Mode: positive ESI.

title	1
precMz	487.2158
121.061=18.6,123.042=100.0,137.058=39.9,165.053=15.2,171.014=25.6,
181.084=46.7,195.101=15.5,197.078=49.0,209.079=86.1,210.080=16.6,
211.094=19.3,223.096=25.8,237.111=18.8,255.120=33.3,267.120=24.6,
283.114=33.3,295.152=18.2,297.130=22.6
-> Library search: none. Candidate ion formulas, none certain: C21H36NaO11+ (96% of fragment height). RT 540 s.

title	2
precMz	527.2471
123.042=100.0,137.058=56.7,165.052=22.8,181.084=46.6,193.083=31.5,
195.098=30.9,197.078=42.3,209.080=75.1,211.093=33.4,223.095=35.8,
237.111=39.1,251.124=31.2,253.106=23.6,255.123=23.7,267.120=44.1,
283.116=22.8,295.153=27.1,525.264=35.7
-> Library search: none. Candidate ion formulas, none certain: C24H40NaO11+ (95% of fragment height). RT 541 s.

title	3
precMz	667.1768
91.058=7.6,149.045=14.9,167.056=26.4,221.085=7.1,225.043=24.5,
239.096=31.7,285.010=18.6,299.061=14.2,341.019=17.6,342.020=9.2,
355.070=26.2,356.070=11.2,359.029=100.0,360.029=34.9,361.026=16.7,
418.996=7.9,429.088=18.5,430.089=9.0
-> Reads as siloxane background ion. (p = 0.95). RT 559 s.

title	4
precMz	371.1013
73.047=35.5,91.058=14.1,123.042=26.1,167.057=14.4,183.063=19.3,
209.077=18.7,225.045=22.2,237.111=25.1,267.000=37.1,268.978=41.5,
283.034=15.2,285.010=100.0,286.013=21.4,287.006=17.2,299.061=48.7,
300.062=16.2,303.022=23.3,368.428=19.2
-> Reads as siloxane background ion. (p = 0.95). RT 562 s.

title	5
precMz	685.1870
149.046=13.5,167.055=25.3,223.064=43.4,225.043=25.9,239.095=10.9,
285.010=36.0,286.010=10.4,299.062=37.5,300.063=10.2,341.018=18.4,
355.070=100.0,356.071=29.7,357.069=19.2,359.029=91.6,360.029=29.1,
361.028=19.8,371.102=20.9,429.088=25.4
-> Reads as siloxane background ion. (p = 0.95). RT 563 s.

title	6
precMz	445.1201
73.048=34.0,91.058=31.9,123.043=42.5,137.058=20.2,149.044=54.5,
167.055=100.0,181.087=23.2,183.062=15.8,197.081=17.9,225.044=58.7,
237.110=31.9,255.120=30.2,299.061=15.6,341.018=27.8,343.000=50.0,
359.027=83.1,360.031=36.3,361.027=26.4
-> Best ion formula, uncertain: C20H26KN2O5S+. RT 564 s.

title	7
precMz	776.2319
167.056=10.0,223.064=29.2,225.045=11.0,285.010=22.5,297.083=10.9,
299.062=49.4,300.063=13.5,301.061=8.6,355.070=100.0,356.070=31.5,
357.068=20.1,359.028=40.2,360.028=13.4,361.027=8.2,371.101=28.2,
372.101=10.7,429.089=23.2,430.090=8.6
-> Reads as siloxane background ion. (p = 0.95). RT 587 s.

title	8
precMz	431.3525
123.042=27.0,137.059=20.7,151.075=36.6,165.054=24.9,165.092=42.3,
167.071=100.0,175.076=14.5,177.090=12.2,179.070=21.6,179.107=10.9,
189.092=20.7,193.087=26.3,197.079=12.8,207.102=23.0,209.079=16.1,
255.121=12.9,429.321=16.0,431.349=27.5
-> Best ion formula, uncertain: C28H47O3+. (p = 0.81). RT 599 s.
Assigned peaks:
  151.075 C9H11O2+
  165.092 C10H13O2+
  167.071 C9H11O3+
  175.076 C11H11O2+
  179.107 C11H15O2+
  189.092 C12H13O2+
  207.102 C12H15O3+
  431.349 C28H47O3+ (precursor)

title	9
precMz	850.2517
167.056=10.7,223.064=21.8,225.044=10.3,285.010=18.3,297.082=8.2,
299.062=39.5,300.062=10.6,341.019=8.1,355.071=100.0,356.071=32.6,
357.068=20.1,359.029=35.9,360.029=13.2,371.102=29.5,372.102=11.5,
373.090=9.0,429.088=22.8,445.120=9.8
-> Reads as siloxane background ion. (p = 0.95). RT 614 s.

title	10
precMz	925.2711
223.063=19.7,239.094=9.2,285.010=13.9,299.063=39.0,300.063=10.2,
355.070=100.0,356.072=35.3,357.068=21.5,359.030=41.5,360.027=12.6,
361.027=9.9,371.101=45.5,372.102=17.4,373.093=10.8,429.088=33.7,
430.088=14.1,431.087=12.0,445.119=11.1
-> Reads as siloxane background ion. (p = 0.95). RT 637 s.

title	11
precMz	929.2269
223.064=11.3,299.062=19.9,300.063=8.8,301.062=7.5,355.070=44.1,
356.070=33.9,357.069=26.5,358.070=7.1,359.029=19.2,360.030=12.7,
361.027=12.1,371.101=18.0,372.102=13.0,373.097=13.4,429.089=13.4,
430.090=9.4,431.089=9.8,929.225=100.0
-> Reads as siloxane background ion. (p = 0.95). RT 639 s.

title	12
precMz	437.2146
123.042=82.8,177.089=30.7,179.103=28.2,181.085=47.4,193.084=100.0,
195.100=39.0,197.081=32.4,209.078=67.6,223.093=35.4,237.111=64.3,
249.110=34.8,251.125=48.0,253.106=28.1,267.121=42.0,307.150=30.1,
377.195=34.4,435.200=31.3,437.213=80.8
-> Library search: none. Candidate ion formulas, none certain: C21H34NaO8+ (96% of fragment height). Neutral losses: C2H4O2 to 377.195. RT 675 s.

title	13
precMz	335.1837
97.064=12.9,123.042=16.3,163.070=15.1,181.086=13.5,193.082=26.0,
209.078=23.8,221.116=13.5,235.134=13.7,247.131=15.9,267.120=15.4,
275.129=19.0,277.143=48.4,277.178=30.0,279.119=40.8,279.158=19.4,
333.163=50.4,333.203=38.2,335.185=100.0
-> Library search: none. Formula: undetermined. Neutral losses: C4H8 to 279.119. RT 698 s.

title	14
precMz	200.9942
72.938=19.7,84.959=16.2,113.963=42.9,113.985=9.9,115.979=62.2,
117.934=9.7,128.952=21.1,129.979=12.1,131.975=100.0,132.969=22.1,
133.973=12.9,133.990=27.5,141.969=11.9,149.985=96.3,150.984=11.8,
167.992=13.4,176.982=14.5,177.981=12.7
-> Reads as inorganic or metal-containing ion. (p = 0.80). RT 748 s.

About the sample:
MS platform: maXis
Method: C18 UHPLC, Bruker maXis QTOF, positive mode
Run type: blank
Title: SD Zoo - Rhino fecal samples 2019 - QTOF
